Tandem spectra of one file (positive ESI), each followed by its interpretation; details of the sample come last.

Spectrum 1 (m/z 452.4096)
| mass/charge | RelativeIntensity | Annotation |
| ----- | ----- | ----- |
| 254.2476 | 100 | C16H32NO+ (C12H22O2 lost) |
| 272.2573 | 23 | C16H34NO2+ (C12H20O lost) |
| 255.2510 | 20 |  |
| 163.1462 | 19 |  |
| 237.2201 | 19 | C16H29O+ |
| 149.1315 | 17 | C11H17+ |
| 219.2100 | 15 | C16H27+ |
| 417.3748 | 7 |  |
| 181.1574 | 7 | C12H21O+ |
| 147.1157 | 6 | C11H15+ |
| 240.2335 | 6 |  |
| 153.1264 | 6 | C10H17O+ |
| 184.1702 | 5 |  |
| 167.1432 | 4 | C11H19O+ |
Result: Ion formula probably C28H54NO3+. (p = 0.70). Observed at 5.8 min.

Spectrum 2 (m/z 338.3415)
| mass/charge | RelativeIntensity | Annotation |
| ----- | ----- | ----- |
| 270.2791 | 100 | C17H36NO+ (C5H8 lost) |
| 271.2810 | 13 |  |
| 338.3424 | 9 | C22H44NO+ precursor |
| 158.1544 | 5 |  |
| 296.2971 | 5 |  |
| 172.1700 | 3 |  |
| 149.1329 | 2 |  |
| 163.1488 | 2 |  |
Result: Tentatively amylamine-C17:1, CCCCCCC=CCCCCCCCCC(=O)NCCCCC or a related isomer (C22H43NO, [M+H]+). (p = 0.51). Observed at 5.8 min.

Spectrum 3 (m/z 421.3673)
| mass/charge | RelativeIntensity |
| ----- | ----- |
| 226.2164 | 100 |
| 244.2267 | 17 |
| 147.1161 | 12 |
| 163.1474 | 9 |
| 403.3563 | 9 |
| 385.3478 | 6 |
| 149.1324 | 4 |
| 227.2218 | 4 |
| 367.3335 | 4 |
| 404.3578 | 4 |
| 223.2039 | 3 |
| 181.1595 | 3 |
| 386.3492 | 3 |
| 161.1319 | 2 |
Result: The ion is C27H49O3+. Another ion of the same compound would help confirm this. Some main peaks are unassigned, so the spectrum may be mixed. Observed at 5.9 min.

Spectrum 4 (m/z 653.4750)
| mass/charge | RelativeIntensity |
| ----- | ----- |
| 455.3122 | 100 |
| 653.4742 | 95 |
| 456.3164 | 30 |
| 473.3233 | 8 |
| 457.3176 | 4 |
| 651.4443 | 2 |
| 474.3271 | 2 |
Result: Likely CCCCC=CCCCCCCCCC(=O)OC1CCC2(C)C(C1)CC(O)C1C2CC(O)C2(C)C(C(C)CCC(=O)O)CCC12 or a close isomer (C39H66O6, [M+Na]+). Likely class: Steroids and steroid derivatives. Another ion of the same compound would help confirm this. (p = 0.70). Observed at 5.9 min.

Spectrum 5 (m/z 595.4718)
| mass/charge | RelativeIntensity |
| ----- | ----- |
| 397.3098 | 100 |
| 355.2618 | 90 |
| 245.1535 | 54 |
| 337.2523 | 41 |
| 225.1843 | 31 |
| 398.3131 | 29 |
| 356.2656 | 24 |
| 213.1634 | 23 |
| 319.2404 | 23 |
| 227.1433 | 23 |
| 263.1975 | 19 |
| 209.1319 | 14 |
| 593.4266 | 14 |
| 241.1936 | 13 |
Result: Unknown. Observed at 5.9 min.

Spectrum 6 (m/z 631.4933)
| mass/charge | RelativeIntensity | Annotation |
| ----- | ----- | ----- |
| 397.3100 | 100 | C27H41O2+ |
| 355.2630 | 46 | C24H35O2+ |
| 398.3137 | 31 |  |
| 337.2519 | 28 | C24H33O+ |
| 245.1532 | 24 | C16H21O2+ |
| 356.2666 | 12 |  |
| 319.2421 | 10 | C24H31+ |
| 213.1628 | 9 | C16H21+ |
| 338.2557 | 8 |  |
| 227.1426 | 7 | C16H19O+ |
| 159.1159 | 7 | C12H15+ |
| 415.3203 | 6 | C27H43O3+ |
| 227.1787 | 6 | C17H23+ |
| 199.1474 | 5 | C15H19+ |
Result: Likely CCCCC=CCCCCCCCCC(=O)OC1CCC2(C)C(C1)CC(O)C1C2CC(O)C2(C)C(C(C)CCC(=O)O)CCC12 or a close isomer (C39H66O6, [M+H]+). Likely class: Steroids and steroid derivatives. (p = 0.75). Observed at 5.9 min.

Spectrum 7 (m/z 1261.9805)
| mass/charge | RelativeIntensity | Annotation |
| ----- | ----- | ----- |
| 397.3098 | 100 | C27H41O2+ |
| 398.3134 | 30 |  |
| 415.3209 | 21 | C27H43O3+ |
| 337.2522 | 12 | C24H33O+ |
| 355.2632 | 11 | C24H35O2+ |
| 595.4719 | 6 |  |
| 416.3243 | 6 |  |
| 399.3162 | 4 |  |
| 338.2562 | 3 |  |
| 245.1533 | 3 |  |
| 356.2666 | 3 |  |
| 596.4757 | 2 |  |
| 433.3321 | 2 |  |
| 319.2417 | 2 |  |
Result: Likely CCCCC=CCCCCCCCCC(=O)OC1CCC2(C)C(C1)CC(O)C1C2CC(O)C2(C)C(C(C)CCC(=O)O)CCC12 or a close isomer (C39H66O6, [2M+H]+). Likely class: Steroids and steroid derivatives. Another ion of the same compound would help confirm this. (p = 0.70). Observed at 6.0 min.

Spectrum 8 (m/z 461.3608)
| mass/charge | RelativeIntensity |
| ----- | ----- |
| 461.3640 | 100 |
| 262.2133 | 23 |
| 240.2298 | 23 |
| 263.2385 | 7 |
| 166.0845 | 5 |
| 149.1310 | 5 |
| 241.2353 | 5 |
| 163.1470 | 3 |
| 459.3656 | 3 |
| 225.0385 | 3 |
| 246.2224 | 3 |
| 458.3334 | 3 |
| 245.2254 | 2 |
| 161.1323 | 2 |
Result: Low-mass fragments fit 163.1470 C12H19+, 161.1323 C12H17+. Observed at 6.0 min.

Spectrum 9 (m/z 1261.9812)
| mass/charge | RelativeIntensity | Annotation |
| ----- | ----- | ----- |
| 397.3103 | 100 | C27H41O2+ |
| 398.3139 | 29 |  |
| 415.3209 | 20 | C27H43O3+ |
| 337.2527 | 11 | C24H33O+ |
| 355.2632 | 11 | C24H35O2+ |
| 416.3245 | 6 |  |
| 595.4730 | 6 |  |
| 399.3168 | 4 |  |
| 245.1533 | 3 |  |
| 338.2559 | 3 |  |
| 356.2668 | 3 |  |
| 596.4756 | 3 |  |
| 319.2425 | 2 |  |
Result: Likely CCCCC=CCCCCCCCCC(=O)OC1CCC2(C)C(C1)CC(O)C1C2CC(O)C2(C)C(C(C)CCC(=O)O)CCC12 or a close isomer (C39H66O6, [2M+H]+). Likely class: Steroids and steroid derivatives. Another ion of the same compound would help confirm this. (p = 0.70). Observed at 6.0 min.

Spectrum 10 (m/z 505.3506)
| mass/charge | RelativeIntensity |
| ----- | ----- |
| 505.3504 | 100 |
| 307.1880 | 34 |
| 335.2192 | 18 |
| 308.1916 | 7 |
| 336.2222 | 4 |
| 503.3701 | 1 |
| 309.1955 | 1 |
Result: Tentative formulas, best first: C30H49O6+, score 0.10. Observed at 6.0 min.

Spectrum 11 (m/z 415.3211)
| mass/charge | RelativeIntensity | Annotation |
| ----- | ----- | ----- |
| 245.1534 | 100 | C16H21O2+ (C11H22O lost) |
| 397.3105 | 99 |  |
| 355.2638 | 94 |  |
| 159.1168 | 53 | C12H15+ |
| 337.2531 | 53 |  |
| 145.1010 | 50 | C11H13+ |
| 227.1432 | 48 | C16H19O+ (C11H24O2 lost) |
| 213.1640 | 44 | C16H21+ |
| 147.1165 | 36 | C11H15+ |
| 185.1319 | 36 | C14H17+ |
| 199.1465 | 35 | C15H19+ |
| 209.1331 | 34 |  |
| 319.2421 | 31 | C24H31+ (C3H12O3 lost) |
| 227.1789 | 29 | C17H23+ (C10H20O3 lost) |
Result: Tentatively CC(C)OC(=O)CCC(C)C1CCC2C3C(O)CC4CC(O)CCC4(C)C3CC(O)C12C or a related isomer (C27H46O5, [M+H-2H2O]+). Likely class: Steroids and steroid derivatives. (p = 0.51). Observed at 6.0 min.
Ranked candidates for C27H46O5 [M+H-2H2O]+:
- 0.39 CC(C)OC(=O)CCC(C)C1CCC2C3C(O)CC4CC(O)CCC4(C)C3CC(O)C12C
- 0.12 CCCOC(=O)CCC(C)C1CCC2C3C(O)CC4CC(O)CCC4(C)C3CC(O)C12C
- 0.06 CC(C)OC1CCC2(C)C(C1)CC(O)C1C2CC(O)C2(C)C(C(C)CCC(=O)O)CCC12
- 0.43 something else

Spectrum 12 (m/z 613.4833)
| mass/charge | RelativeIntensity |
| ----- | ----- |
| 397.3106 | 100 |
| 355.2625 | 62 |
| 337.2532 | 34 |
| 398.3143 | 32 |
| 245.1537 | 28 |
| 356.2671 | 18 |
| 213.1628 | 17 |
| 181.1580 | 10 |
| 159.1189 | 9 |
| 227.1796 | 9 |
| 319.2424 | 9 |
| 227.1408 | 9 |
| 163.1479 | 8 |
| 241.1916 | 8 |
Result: Ion formula probably C39H65O5+. Observed at 6.1 min.

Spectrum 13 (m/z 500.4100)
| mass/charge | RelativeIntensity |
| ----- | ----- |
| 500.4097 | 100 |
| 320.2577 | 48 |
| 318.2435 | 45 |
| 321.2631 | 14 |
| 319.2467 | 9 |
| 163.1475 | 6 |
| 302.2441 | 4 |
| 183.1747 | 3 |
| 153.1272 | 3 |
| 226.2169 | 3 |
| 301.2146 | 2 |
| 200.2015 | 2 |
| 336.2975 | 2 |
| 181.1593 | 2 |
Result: Low-mass fragments fit 163.1475 C12H19+, 153.1272 C10H17O+. Observed at 6.1 min.

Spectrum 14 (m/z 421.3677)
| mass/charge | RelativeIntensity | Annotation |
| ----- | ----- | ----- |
| 361.3105 | 100 |  |
| 147.1159 | 59 | C11H15+ |
| 343.2996 | 51 | C24H39O+ (C3H10O2 lost) |
| 325.2888 | 36 | C24H37+ (C3H12O3 lost) |
| 163.1471 | 33 | C12H19+ |
| 161.1317 | 26 | C12H17+ |
| 362.3142 | 23 |  |
| 145.1005 | 23 | C11H13+ |
| 419.3126 | 22 |  |
| 149.1314 | 22 | C11H17+ |
| 159.1158 | 12 | C12H15+ |
| 344.3035 | 12 |  |
| 326.2923 | 11 |  |
| 173.1316 | 10 | C13H17+ |
Result: The ion is C27H49O3+. (p = 0.97). Observed at 6.1 min.

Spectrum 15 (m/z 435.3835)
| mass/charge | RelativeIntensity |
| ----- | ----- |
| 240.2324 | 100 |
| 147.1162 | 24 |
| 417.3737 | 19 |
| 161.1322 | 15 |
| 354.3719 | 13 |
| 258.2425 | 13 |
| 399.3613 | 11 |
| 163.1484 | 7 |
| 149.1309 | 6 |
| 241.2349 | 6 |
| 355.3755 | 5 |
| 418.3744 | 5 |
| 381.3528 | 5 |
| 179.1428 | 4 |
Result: The ion is C28H51O3+. This scan alone may not settle the call. Some main peaks are unassigned, so the spectrum may be mixed. Observed at 6.1 min.

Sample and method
Mass spectrometer: maXis
Sample metadata: material: synthetic acyl ester mixture with fatty acid C12:1; method: LC-MS/MS, maXis Q-ToF, positive mode; run type: standard
Study: Synthetic mixtures of acyl esters
Tags: acyl esters, lipid
Repository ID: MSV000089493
